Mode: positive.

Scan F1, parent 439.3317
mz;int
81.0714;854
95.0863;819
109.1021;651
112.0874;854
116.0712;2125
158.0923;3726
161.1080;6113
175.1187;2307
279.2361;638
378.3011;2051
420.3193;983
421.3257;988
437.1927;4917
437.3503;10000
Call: Fragments with one fitting formula: 158.0923 C6H12N3O2+. Formula: undetermined. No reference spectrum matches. Retention 399 s.

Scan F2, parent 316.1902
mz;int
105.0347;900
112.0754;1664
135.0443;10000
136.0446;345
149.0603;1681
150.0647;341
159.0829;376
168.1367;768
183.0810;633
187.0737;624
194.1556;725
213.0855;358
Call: Likely piperettine, O=C(CCCCC=Cc1ccc2c(c1)OCO2)N1CCCCC1 (C19H25NO3, [M+H]+). Class: Benzodioxoles. Confidence 0.79. Retention 401 s.
Ranked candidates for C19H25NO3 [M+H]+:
- piperettine, O=C(CCCCC=Cc1ccc2c(c1)OCO2)N1CCCCC1 (79%)
- other (21%)
Peak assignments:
- 112.0754: C6H10NO+ (*C(=O)N1CCCCC1)
- 135.0443: C8H7O2+
- 149.0603: C9H9O2+ (*C=Cc1ccc2c(c1)OCO2)
- 183.0810: C13H11O+

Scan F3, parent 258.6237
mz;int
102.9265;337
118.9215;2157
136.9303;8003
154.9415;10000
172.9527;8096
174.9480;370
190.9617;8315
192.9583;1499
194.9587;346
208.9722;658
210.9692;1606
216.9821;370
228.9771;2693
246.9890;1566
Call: Likely inorganic or metal-containing ion. Confidence 0.80. Retention 407 s.

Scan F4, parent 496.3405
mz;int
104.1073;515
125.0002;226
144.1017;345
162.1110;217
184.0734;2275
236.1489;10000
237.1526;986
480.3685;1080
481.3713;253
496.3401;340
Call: The ion is C24H51NO7P+. Retention 423 s.

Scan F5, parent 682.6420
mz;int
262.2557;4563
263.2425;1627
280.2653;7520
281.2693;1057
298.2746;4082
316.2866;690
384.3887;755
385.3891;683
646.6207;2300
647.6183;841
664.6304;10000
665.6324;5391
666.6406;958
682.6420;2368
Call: Precursor loses H2O to 664.6304, 2 H2O to 646.6207. Formula: undetermined. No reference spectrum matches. Retention 604 s.

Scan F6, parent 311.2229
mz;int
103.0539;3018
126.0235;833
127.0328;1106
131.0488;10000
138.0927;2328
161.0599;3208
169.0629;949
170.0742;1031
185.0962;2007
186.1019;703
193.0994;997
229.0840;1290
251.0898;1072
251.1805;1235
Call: Fragments with one fitting formula: 103.0539 C8H7+. Formula: undetermined. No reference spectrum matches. Retention 390 s.

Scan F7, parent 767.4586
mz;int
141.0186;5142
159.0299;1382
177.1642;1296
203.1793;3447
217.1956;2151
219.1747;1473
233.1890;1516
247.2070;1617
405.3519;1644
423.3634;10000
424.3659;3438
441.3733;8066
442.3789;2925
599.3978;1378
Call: [M+H]+ of C41H66O13; probably Soyasaponin IV, CC1(C)CC(O)C2(C)CCC3(C)C(=CCC4C5(C)CCC(OC6OC(C(=O)O)C(O)C(O)C6OC6OCC(O)C(O)C6O)C(C)(CO)C5CCC43C)C2C1 or a near isomer. Confidence 0.85. Retention 358 s.
Ranked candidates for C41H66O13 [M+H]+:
- Soyasaponin IV, CC1(C)CC(O)C2(C)CCC3(C)C(=CCC4C5(C)CCC(OC6OC(C(=O)O)C(O)C(O)C6OC6OCC(O)C(O)C6O)C(C)(CO)C5CCC43C)C2C1 (31%)
- CC1(C)CC(O)C2(C)CCC3(C)C(=CCC4C5(C)CCC(OC6OC(C(=O)O)C(O)C(O)C6OC6OC(CO)C(O)C6O)C(C)(CO)C5CCC43C)C2C1 (5%)
- other (64%)
Peak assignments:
- 141.0186: C6H5O4+
- 177.1642: C13H21+
- 203.1793: C15H23+
- 217.1956: C16H25+
- 219.1747: C15H23O+
- 233.1890: C16H25O+
- 405.3519: C30H45+
- 423.3634: C30H47O+
- 441.3733: C30H49O2+
- 599.3978: C29H59O12+

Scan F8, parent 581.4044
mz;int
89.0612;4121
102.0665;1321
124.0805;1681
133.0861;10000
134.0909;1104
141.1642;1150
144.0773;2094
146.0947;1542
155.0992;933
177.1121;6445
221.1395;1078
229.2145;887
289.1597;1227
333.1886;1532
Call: Fragments with one fitting formula: 141.1642 C10H21+, 133.0861 C6H13O3+. Often a marker: 133.0861 (polyethylene glycol unit); isomers are possible. Formula: undetermined. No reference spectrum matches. Retention 424 s.

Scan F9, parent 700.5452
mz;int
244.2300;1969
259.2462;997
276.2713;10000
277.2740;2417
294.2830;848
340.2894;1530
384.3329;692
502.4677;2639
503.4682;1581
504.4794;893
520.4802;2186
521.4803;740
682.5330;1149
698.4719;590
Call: Precursor loses H2O to 682.5330, C6H12O6 to 520.4802. Formula: undetermined. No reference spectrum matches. Retention 577 s.

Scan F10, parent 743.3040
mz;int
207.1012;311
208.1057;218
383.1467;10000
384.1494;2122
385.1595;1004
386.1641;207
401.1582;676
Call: Tentative composition C40H48NaO12+. Confidence 0.81. Retention 340 s.
Peak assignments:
- 383.1467: C20H24NaO6+
- 385.1595: C29H21O+

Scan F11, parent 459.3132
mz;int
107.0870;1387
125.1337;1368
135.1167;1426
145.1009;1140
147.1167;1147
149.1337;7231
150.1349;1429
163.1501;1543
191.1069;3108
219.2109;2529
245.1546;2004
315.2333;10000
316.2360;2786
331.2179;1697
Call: Fragments with one fitting formula: 147.1167 C11H15+, 145.1009 C11H13+, 135.1167 C10H15+. Formula: undetermined. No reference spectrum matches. Retention 508 s.

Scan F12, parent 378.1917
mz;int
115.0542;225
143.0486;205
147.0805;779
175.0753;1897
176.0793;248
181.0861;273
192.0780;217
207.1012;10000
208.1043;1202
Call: C20H28NO6+; most likely C20H24O6 as [M+NH4]+. No structure assigned. Confidence 0.76. Retention 339 s.
Ranked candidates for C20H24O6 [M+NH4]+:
- COc1cc(C2CC(C)c3cc(OC)c(O)c(OC)c32)cc(OC)c1O (18%)
- COc1cc(C=CC(C)c2cc(OC)c(O)c(OC)c2)cc(OC)c1O (9%)
- COc1cc(C2CCCc3cc(OC)c(O)c(OC)c32)cc(OC)c1O (in silico) (3%)
- other (70%)
Peak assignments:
- 147.0805: C10H11O+
- 175.0753: C11H11O2+
- 207.1012: C12H15O3+

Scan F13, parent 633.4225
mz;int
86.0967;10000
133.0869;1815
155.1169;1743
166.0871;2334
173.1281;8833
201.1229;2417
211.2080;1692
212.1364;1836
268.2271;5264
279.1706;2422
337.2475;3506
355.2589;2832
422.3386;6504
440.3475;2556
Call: Fragments with one fitting formula: 86.0967 C5H12N+. Often a marker: 86.0967 (leucine or isoleucine immonium); isomers are possible. Formula: undetermined. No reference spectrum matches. Retention 457 s.

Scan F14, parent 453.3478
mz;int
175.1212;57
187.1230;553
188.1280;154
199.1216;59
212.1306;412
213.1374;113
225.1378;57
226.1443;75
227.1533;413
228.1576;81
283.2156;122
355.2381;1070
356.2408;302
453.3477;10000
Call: Ranked ion formulas (unconfirmed): C29H45N2O2+, score 0.37. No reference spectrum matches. Retention 398 s.

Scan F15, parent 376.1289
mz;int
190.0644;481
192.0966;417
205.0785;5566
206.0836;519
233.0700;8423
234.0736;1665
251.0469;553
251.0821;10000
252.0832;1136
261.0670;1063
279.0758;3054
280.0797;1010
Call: Tentative composition C21H18N3O4+. Confidence 0.60. Retention 328 s.
Ranked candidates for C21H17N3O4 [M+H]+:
- O=C(O)C1CCCN1C(=O)c1cc2c([nH]c3ccccc32)c(-c2ccoc2)n1 (in silico) (14%)
- other (86%)
Peak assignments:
- 190.0644: C14H8N+
- 233.0700: C15H9N2O+
- 251.0821: C15H11N2O2+
- 279.0758: C16H11N2O3+ (C5H7NO lost)

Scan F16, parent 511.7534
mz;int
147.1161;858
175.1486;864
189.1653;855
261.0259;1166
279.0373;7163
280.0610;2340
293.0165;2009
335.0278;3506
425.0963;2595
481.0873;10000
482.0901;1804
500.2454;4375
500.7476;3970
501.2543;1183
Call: Fragments with one fitting formula: 147.1161 C11H15+. Formula: undetermined. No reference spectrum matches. Retention 347 s.

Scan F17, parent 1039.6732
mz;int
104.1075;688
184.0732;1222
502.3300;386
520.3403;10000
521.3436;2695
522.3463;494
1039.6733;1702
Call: Tentative composition C52H101N2O14P2+. Some main peaks are unassigned, so the spectrum may be mixed. Retention 409 s.

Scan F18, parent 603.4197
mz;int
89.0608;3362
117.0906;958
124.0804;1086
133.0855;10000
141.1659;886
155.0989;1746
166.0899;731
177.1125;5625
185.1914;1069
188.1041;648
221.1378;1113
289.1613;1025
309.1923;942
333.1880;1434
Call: Fragments with one fitting formula: 133.0855 C6H13O3+. Often a marker: 133.0855 (polyethylene glycol unit); isomers are possible. Formula: undetermined. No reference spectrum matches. Retention 423 s.

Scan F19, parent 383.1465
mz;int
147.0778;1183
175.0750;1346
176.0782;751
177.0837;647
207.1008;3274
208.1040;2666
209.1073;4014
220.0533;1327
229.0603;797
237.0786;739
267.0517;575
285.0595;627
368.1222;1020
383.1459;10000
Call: The ion is C20H24NaO6+. Another ion of the same compound would help confirm this. Retention 338 s.

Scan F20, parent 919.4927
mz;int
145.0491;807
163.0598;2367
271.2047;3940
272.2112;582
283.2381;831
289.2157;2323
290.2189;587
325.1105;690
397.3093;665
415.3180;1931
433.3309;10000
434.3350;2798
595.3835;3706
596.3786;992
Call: [M+H]+ of C45H74O19; a weak lead is CC1CCC2(OC1)OC1CC3C4CCC5CC(OC6OC(CO)C(OC7OC(CO)C(O)C(O)C7O)C(O)C6OC6OC(CO)C(O)C(O)C6O)C(O)CC5(C)C4CCC3(C)C1C2C or something close to it. Class: Steroids and steroid derivatives. Confidence 0.52. Retention 357 s.
Ranked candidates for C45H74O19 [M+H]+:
- CC1=C(CCC(C)COC2OC(CO)C(O)C(O)C2O)OC2CC3C4CCC5CC(OC6OC(CO)C(O)C(O)C6OC6OC(CO)C(O)C(O)C6O)C(O)CC5(C)C4CCC3(C)C12 (4%)
- CC1CCC2(OC1)OC1CC3C4CCC5CC(OC6OC(CO)C(O)C(OC7OC(CO)C(O)C(O)C7OC7OC(CO)C(O)C(O)C7O)C6O)C(O)CC5(C)C4CCC3(C)C1C2C (4%)
- CC1CCC2(OC1)OC1CC3C4CCC5CC(OC6OC(CO)C(OC7OC(CO)C(O)C(O)C7O)C(O)C6OC6OC(CO)C(O)C(O)C6O)C(O)CC5(C)C4CCC3(C)C1C2C (3%)
- other (89%)
Peak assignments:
- 145.0491: C6H9O4+
- 163.0598: C6H11O5+
- 271.2047: C19H27O+
- 289.2157: C19H29O2+
- 397.3093: C27H41O2+
- 433.3309: C27H45O4+
- 595.3835: C33H55O9+

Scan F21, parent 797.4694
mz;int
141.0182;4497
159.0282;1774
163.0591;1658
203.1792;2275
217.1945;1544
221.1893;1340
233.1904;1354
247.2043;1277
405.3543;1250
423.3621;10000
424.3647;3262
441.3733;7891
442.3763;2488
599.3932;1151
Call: [M+H]+ of C42H68O14; a weak lead is Soyasaponin III, CC1(C)CC(O)C2(C)CCC3(C)C(=CCC4C5(C)CCC(OC6OC(C(=O)O)C(O)C(O)C6OC6OC(CO)C(O)C(O)C6O)C(C)(CO)C5CCC43C)C2C1 or something close to it. Class: Prenol lipids. Confidence 0.69. Retention 354 s.
Ranked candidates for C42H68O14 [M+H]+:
- Soyasaponin III, CC1(C)CC(O)C2(C)CCC3(C)C(=CCC4C5(C)CCC(OC6OC(C(=O)O)C(O)C(O)C6OC6OC(CO)C(O)C(O)C6O)C(C)(CO)C5CCC43C)C2C1 (69%)
- CC1(C)CC2C3=CCC4C5(C)CCC(OC6OC(C(=O)O)C(O)C(O)C6OC6OC(CO)C(O)C(O)C6O)C(C)(CO)C5CCC4(C)C3(C)CCC2(C)CC1O (7%)
- other (24%)
Peak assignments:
- 141.0182: C6H5O4+
- 159.0282: C6H7O5+
- 163.0591: C6H11O5+
- 203.1792: C15H23+
- 217.1945: C16H25+
- 221.1893: C15H25O+
- 233.1904: C16H25O+
- 423.3621: C30H47O+
- 441.3733: C30H49O2+
- 599.3932: C36H55O7+

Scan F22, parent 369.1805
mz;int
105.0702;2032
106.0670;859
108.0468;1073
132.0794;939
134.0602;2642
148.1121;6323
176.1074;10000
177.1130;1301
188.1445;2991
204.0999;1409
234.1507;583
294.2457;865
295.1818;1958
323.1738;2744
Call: C21H25N2O4+; most likely C21H24N2O4 as [M+H]+. No structure assigned. Class: Carboxylic acids and derivatives. This scan alone may not settle the call. Confidence 0.91. Retention 359 s.
Peak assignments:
- 105.0702: C8H9+
- 134.0602: C8H8NO+
- 148.1121: C10H14N+
- 176.1074: C11H14NO+
- 323.1738: C20H23N2O2+ (CH2O2 lost)

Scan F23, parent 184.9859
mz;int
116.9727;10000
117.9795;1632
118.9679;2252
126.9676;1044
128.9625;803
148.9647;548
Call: Likely inorganic or metal-containing ion. Confidence 0.80. Retention 726 s.

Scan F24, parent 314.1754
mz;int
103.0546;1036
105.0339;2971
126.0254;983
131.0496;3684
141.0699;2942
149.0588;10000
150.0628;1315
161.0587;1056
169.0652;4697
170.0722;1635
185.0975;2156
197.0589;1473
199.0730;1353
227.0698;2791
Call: The ion is C19H24NO3+. This scan alone may not settle the call. Confidence 0.91. Retention 391 s.
Peak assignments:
- 103.0546: C8H7+
- 105.0339: C7H5O+
- 131.0496: C9H7O+
- 141.0699: C11H9+
- 149.0588: C9H9O2+
- 161.0587: C10H9O2+
- 169.0652: C12H9O+
- 170.0722: C12H10O+•
- 197.0589: C13H9O2+
- 227.0698: C14H11O3+ (C5H13N lost)

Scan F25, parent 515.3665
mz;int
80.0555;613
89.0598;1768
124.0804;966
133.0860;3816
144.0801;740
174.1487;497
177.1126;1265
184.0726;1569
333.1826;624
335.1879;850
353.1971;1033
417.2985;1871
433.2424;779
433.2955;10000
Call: Fragments with one fitting formula: 144.0801 C10H10N+, 133.0860 C6H13O3+, 89.0598 C4H9O2+. Often a marker: 133.0860 (polyethylene glycol unit), 89.0598 (polyethylene glycol unit); isomers are possible. Formula: undetermined. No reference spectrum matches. Retention 425 s.

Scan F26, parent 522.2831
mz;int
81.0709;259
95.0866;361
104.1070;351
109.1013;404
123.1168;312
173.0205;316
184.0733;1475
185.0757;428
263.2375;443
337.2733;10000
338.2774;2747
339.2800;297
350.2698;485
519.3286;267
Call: A weak lead: LPS 18:2, C24H44NO9P, [M+H]+. Confidence 0.57. Retention 394 s.
Peak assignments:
- 109.1013: C8H13+
- 184.0733: C5H15NO4P+
- 263.2375: C18H31O+
- 337.2733: C21H37O3+
- 350.2698: C21H36NO3+

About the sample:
Source given for the study: food metagenome
Mass spectrometer: maXis
Sample metadata: extract: ethanol; method: dilution 1x
Project: GFOP - Food - Plate16 fruit/veg
